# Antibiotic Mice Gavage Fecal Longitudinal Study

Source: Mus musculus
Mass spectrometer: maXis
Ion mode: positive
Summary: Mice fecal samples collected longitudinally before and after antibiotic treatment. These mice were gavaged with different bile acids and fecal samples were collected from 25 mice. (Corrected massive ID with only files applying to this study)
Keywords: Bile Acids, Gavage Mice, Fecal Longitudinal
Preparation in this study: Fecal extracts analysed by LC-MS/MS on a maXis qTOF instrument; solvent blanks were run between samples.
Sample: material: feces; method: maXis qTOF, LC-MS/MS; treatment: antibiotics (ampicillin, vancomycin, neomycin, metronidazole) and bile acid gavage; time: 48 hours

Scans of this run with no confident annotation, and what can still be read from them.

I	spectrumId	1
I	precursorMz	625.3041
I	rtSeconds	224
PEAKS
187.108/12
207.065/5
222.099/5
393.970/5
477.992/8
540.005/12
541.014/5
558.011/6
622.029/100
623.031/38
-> Ion C29H45N4O11+, likely [M+H]+ of C29H44N4O11; structure open. Some main peaks are unassigned, so the spectrum may be mixed.

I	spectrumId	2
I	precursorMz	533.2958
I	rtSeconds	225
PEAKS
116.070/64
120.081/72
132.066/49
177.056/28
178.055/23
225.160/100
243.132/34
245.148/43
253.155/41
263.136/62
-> Ion C27H41N4O7+, likely [M+H]+ of C27H40N4O7; structure open.
Peak assignments: m/z 116.070 C5H10NO2+ | m/z 120.081 C8H10N+ | m/z 132.066 C5H10NO3+ | m/z 177.056 C13H7N+• | m/z 225.160 C12H21N2O2+ | m/z 243.132 C11H19N2O4+ | m/z 245.148 C11H21N2O4+ | m/z 253.155 C13H21N2O3+ | m/z 263.136 C9H19N4O5+

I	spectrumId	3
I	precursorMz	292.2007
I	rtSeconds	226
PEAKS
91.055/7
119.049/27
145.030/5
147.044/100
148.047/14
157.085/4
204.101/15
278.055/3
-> Formula candidates: C16H26N3O2+, score 0.19.

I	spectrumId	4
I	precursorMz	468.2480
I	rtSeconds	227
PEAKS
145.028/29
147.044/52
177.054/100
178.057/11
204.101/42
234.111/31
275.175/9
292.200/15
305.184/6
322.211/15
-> Tentatively COc1cc(C=CC(=O)NCCCCN(CCCN)C(=O)C=Cc2ccc(O)cc2)ccc1O or a related isomer (C26H33N3O5, [M+H]+). Likely class: Cinnamic acids and derivatives.
Peak assignments: m/z 145.028 C9H5O2+ | m/z 147.044 C9H7O2+ | m/z 177.054 C10H9O3+ | m/z 204.101 C12H14NO2+ | m/z 234.111 C13H16NO3+ | m/z 275.175 C16H23N2O2+ | m/z 292.200 C16H26N3O2+ | m/z 305.184 C17H25N2O3+ | m/z 322.211 C17H28N3O3+
Candidates for C26H33N3O5 [M+H]+, with the chance of each: COc1cc(C=CC(=O)NCCCCN(CCCN)C(=O)C=Cc2ccc(O)cc2)ccc1O (0.12) | COc1cc(C=CC(=O)NCCCCNCCCNC(=O)C=Cc2ccc(O)cc2)ccc1O (0.11) | COc1cc(C=CC(=O)N(CCCCN)CCCNC(=O)C=Cc2ccc(O)cc2)ccc1O (0.10) | COc1cc(C=CC(=O)NCCCNCCCCNC(=O)C=Cc2ccc(O)cc2)ccc1O (0.05) | none of these (0.62)

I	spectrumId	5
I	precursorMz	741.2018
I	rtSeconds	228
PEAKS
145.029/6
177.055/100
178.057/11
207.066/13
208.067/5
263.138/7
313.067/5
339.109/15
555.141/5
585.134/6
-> Ion C36H37O17+, likely [M+H]+ of C36H36O17; structure open. A better scan would help confirm this.
Peak assignments: m/z 177.055 C10H9O3+

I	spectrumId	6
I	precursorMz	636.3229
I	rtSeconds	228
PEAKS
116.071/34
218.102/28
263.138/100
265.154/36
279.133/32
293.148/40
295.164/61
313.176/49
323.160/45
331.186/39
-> Low-mass fragments fit 116.071 C5H10NO2+.

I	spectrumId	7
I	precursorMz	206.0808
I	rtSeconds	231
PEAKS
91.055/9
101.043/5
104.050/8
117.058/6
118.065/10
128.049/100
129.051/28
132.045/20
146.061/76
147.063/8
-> [M+H]+ of C11H11NO3; best candidate, uncertain: Methyl oxindole-3-acetate, COC(=O)CC1C(=O)Nc2ccccc21.
Peak assignments: m/z 91.055 C7H7+ | m/z 104.050 C7H6N+ | m/z 118.065 C8H8N+ (C3H4O3 lost) | m/z 128.049 C9H6N+ (C2H6O3 lost) | m/z 132.045 C8H6NO+ (C3H6O2 lost) | m/z 146.061 C9H8NO+ (C2H4O2 lost)
Candidates for C11H11NO3 [M+H]+, with the chance of each: Methyl oxindole-3-acetate, COC(=O)CC1C(=O)Nc2ccccc21 (0.67) | 2-(4-oxo-2,3-dihydro-1H-quinolin-2-yl)acetic acid, O=C(O)CC1CC(=O)c2ccccc2N1 (0.04) | none of these (0.29)

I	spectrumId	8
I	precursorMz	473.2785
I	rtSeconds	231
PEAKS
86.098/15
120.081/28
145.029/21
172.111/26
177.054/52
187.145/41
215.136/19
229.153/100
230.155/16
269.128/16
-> Low-mass fragments fit 120.081 C8H10N+. Possible markers: 120.081 (phenylalanine immonium).

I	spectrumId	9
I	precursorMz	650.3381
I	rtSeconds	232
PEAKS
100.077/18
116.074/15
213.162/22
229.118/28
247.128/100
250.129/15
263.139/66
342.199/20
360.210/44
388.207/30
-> Ion C31H48N5O10+, likely [M+H]+ of C31H47N5O10; structure open.
Peak assignments: m/z 229.118 C10H17N2O4+ | m/z 247.128 C10H19N2O5+ | m/z 263.139 C14H19N2O3+ | m/z 342.199 C11H28N5O7+ | m/z 360.210 C11H30N5O8+ | m/z 388.207 C17H30N3O7+

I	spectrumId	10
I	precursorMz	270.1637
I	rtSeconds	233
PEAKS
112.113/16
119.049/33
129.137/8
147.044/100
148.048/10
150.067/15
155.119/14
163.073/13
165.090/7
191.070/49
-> Unknown.

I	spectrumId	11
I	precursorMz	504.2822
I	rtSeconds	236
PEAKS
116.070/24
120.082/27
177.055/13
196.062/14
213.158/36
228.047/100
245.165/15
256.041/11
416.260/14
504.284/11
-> Low-mass fragments fit 116.070 C5H10NO2+.

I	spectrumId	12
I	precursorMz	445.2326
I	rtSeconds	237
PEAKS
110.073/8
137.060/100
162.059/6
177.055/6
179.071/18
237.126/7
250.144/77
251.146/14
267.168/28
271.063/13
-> [M+H]+ of C24H32N2O6; best candidate, uncertain: JBIR-94, COc1cc(CCC(=O)NCCCCNC(=O)CCc2ccc(O)c(OC)c2)ccc1O. Likely class: Phenols.
Peak assignments: m/z 137.060 C8H9O2+ | m/z 177.055 C10H9O3+ | m/z 237.126 C17H17O+ | m/z 250.144 C14H20NO3+
Candidates for C24H32N2O6 [M+H]+, with the chance of each: JBIR-94, COc1cc(CCC(=O)NCCCCNC(=O)CCc2ccc(O)c(OC)c2)ccc1O (0.57) | COc1ccc(CCC(=O)NCCCCNC(=O)CCc2ccc(OC)c(O)c2)cc1O (in silico) (0.03) | none of these (0.40)

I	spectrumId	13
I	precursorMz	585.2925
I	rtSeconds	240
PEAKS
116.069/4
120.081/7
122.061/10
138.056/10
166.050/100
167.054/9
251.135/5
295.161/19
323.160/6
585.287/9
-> Low-mass fragments fit 138.056 C7H8NO2+, 120.081 C8H10N+.

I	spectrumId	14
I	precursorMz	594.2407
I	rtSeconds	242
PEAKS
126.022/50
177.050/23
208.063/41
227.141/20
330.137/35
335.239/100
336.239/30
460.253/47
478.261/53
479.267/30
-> Ion C26H44NO10S2+, likely [M+H]+ of C26H43NO10S2; structure open. Likely class: Steroids and steroid derivatives.
Peak assignments: m/z 126.022 C2H8NO3S+ | m/z 208.063 C7H14NO4S+ | m/z 335.239 C21H35OS+ | m/z 478.261 C22H40NO10+ | m/z 479.267 C23H43O8S+

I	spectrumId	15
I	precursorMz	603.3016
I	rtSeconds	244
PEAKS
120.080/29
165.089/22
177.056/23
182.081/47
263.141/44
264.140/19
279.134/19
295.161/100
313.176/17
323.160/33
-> Ion C30H43N4O9+, likely [M+H]+ of C30H42N4O9; structure open. Likely class: Carboxylic acids and derivatives. A better scan would help confirm this.
Peak assignments: m/z 120.080 C8H10N+ | m/z 165.089 C8H11N3O+• | m/z 177.056 C13H7N+• | m/z 182.081 C9H12NO3+ | m/z 279.134 C14H19N2O4+ | m/z 295.161 C10H23N4O6+ | m/z 313.176 C15H25N2O5+ | m/z 323.160 C16H23N2O5+

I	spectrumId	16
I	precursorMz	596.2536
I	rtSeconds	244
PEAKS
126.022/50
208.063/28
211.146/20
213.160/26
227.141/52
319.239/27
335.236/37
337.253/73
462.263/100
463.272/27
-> Tentatively 3-Sulfocholyltaurine, CC(CCC(=O)NCCS(=O)(=O)O)C1CCC2C3C(O)CC4CC(OS(=O)(=O)O)CCC4(C)C3CC(O)C12C or a related isomer (C26H45NO10S2, [M+H]+). Likely class: Steroids and steroid derivatives.
Peak assignments: m/z 126.022 C2H8NO3S+ | m/z 208.063 C7H14NO4S+ | m/z 335.236 C24H31O+ | m/z 337.253 C24H33O+ | m/z 463.272 C23H43O7S+
Candidates for C26H45NO10S2 [M+H]+, with the chance of each: 3-Sulfocholyltaurine, CC(CCC(=O)NCCS(=O)(=O)O)C1CCC2C3C(O)CC4CC(OS(=O)(=O)O)CCC4(C)C3CC(O)C12C (0.40) | CC(CCC(=O)NCCS(=O)(=O)O)C1CCC2C3C(OS(=O)(=O)O)CC4CC(O)CCC4(C)C3CC(O)C12C (0.13) | CC(CCC(=O)NCCS(=O)(=O)O)C1CCC2C3C(OS(=O)(=O)O)C(O)C4CC(O)CCC4(C)C3CCC12C (0.06) | none of these (0.41)

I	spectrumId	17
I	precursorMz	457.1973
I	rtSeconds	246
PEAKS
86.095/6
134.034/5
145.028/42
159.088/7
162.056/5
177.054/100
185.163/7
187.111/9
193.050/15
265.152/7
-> Ion C24H29N2O7+, likely [M+H]+ of C24H28N2O7; structure open.
Peak assignments: m/z 86.095 C5H12N+ | m/z 145.028 C9H5O2+ | m/z 177.054 C10H9O3+ | m/z 187.111 C13H15O+ | m/z 193.050 C10H9O4+

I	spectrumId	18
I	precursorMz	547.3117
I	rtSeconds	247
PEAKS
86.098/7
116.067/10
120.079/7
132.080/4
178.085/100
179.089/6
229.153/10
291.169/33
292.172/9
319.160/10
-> Ion C28H43N4O7+, likely [M+H]+ of C28H42N4O7; structure open.
Peak assignments: m/z 132.080 C9H10N+ | m/z 178.085 C10H12NO2+ | m/z 229.153 C11H21N2O3+ | m/z 291.169 C16H23N2O3+ | m/z 319.160 C12H23N4O6+

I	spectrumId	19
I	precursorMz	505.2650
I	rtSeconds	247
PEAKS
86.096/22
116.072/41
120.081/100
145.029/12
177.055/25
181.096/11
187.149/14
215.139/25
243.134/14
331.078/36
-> Ion formula probably C25H37N4O7+.
Peak assignments: m/z 86.096 C5H12N+ | m/z 120.081 C8H10N+ | m/z 177.055 C10H9O3+ | m/z 181.096 C9H13N2O2+ | m/z 215.139 C10H19N2O3+ | m/z 243.134 C11H19N2O4+ | m/z 331.078 C15H13N3O6+•

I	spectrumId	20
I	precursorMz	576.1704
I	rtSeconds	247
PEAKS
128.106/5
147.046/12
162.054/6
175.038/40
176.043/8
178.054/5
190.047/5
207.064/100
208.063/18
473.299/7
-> Ion formula probably C27H30NO13+.
Peak assignments: m/z 128.106 C7H14NO+ | m/z 162.054 C9H8NO2+ | m/z 175.038 C10H7O3+ | m/z 207.064 C11H11O4+

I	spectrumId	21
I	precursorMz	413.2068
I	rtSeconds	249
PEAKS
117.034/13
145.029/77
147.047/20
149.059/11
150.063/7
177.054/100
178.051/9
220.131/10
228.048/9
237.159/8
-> Ion C23H29N2O5+, likely [M+H]+ of C23H28N2O5; structure open.
Peak assignments: m/z 117.034 C8H5O+ | m/z 145.029 C9H5O2+ | m/z 149.059 C9H9O2+ | m/z 177.054 C10H9O3+ | m/z 237.159 C13H21N2O2+

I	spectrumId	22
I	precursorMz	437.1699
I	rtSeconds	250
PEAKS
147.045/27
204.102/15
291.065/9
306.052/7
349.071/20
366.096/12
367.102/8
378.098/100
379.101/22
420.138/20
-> Ion formula probably C24H25N2O6+. The call may need more than this one scan.
Peak assignments: m/z 147.045 C9H7O2+ | m/z 204.102 C12H14NO2+ | m/z 291.065 C18H11O4+ | m/z 349.071 C20H13O6+ (C4H12N2 lost) | m/z 366.096 C20H16NO6+ (C4H9N lost) | m/z 378.098 C21H16NO6+ (C3H9N lost)

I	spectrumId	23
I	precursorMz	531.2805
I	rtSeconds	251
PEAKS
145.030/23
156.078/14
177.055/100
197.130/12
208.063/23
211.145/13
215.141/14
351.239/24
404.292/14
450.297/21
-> Ion formula probably C27H39N4O7+.
Peak assignments: m/z 177.055 C10H9O3+ | m/z 208.063 C13H8N2O+• | m/z 211.145 C11H19N2O2+ | m/z 215.141 C13H17N3+•

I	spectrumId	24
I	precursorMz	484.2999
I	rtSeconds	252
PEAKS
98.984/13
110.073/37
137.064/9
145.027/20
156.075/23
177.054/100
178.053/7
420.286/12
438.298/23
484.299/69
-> Mass differences fit CH2O2 + H2O to 420.286.

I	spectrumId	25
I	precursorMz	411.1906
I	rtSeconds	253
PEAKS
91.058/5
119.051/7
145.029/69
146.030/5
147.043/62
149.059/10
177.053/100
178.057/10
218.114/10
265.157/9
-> [M+H]+ of C23H26N2O5, probably COc1cc(C=CC(=O)NCCCCNC(=O)C=Cc2ccc(O)cc2)ccc1O. Likely class: Cinnamic acids and derivatives.
Peak assignments: m/z 145.029 C9H5O2+ | m/z 147.043 C9H7O2+ coumaroyl acylium | m/z 149.059 C9H9O2+ | m/z 177.053 C10H9O3+ feruloyl acylium | m/z 265.157 C19H21O+
Candidates for C23H26N2O5 [M+H]+, with the chance of each: COc1cc(C=CC(=O)NCCCCNC(=O)C=Cc2ccc(O)cc2)ccc1O (0.71) | Coumaroyl feruloylputrescine, COc1cc(C=CC(=O)N(CCCCN)C(=O)C=Cc2ccc(O)cc2)ccc1O (0.04) | none of these (0.25)

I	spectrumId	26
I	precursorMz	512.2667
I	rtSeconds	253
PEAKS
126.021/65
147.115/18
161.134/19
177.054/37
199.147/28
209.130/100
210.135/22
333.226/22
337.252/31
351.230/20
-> Ion C26H42NO7S+, likely [M+H]+ of C26H41NO7S; structure open. A better scan would help confirm this.
Peak assignments: m/z 126.021 C2H8NO3S+ | m/z 177.054 C10H9O3+ | m/z 199.147 C15H19+ | m/z 337.252 C24H33O+ | m/z 351.230 C24H31O2+

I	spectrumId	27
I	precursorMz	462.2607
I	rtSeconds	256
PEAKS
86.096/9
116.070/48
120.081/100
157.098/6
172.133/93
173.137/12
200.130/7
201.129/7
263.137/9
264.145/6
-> Ion formula probably C24H36N3O6+.
Peak assignments: m/z 86.096 C5H12N+ | m/z 116.070 C5H10NO2+ | m/z 120.081 C8H10N+ | m/z 157.098 C7H13N2O2+ | m/z 172.133 C9H18NO2+ | m/z 264.145 C11H22NO6+

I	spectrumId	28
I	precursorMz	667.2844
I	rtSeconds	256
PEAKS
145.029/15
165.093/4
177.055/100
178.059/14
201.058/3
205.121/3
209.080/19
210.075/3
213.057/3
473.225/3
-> Ion formula probably C35H43N2O11+.
Peak assignments: m/z 145.029 C9H5O2+ | m/z 177.055 C10H9O3+ | m/z 209.080 C11H13O4+

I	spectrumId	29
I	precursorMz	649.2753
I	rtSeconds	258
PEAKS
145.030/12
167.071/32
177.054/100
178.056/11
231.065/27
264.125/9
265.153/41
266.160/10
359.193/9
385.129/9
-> Ion C35H41N2O10+, likely [M+H]+ of C35H40N2O10; structure open. A better scan would help confirm this.
Peak assignments: m/z 167.071 C9H11O3+ | m/z 177.054 C10H9O3+ | m/z 231.065 C13H11O4+ | m/z 265.153 C14H21N2O3+ | m/z 266.160 C11H24NO6+ | m/z 385.129 C21H21O7+

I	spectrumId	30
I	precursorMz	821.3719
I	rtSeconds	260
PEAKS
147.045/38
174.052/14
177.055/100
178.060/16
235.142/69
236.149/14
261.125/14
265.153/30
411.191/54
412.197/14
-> Ion formula probably C46H53N4O10+.
Peak assignments: m/z 177.055 C10H9O3+ | m/z 236.149 C10H22NO5+ | m/z 265.153 C14H21N2O3+ | m/z 411.191 C23H27N2O5+ | m/z 412.197 C20H30NO8+

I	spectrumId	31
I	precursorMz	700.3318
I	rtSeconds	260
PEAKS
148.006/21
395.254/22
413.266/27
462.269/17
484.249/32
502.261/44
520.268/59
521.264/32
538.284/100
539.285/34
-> Tentatively CC(CCC(=O)NCCS(=O)(=O)O)C1CCC2C3C(O)CC4CC(OC5OC(CO)C(O)C(O)C5O)CCC4(C)C3CC(O)C12C or a related isomer (C32H55NO12S, [M+Na]+). A better scan would help confirm this.
Peak assignments: m/z 148.006 C4H6NO3S+ | m/z 395.254 C24H36NaO3+ | m/z 413.266 C24H38NaO4+ | m/z 521.264 C21H45O12S+

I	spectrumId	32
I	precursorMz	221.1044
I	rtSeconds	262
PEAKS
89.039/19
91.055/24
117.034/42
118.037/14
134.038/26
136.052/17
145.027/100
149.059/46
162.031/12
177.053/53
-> Reads as calcium adduct ion (CaC6H19N3O3+).

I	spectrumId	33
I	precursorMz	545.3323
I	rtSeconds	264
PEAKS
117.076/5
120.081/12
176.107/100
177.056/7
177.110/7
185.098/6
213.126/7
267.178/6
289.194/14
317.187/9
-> Ion C29H45N4O6+, likely [M+H]+ of C29H44N4O6; structure open. A better scan would help confirm this.
Peak assignments: m/z 120.081 C8H10N+ | m/z 176.107 C11H14NO+ | m/z 289.194 C22H25+ | m/z 317.187 C18H25N2O3+

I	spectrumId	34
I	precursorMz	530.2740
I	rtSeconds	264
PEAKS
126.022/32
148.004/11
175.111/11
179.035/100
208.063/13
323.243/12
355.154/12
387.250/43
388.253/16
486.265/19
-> Ion formula probably C26H44NO8S+. A better scan would help confirm this.
Peak assignments: m/z 175.111 C12H15O+ | m/z 179.035 C9H7O4+ | m/z 208.063 C7H14NO4S+ | m/z 323.243 C16H35O6+ | m/z 486.265 C25H42O7S+•
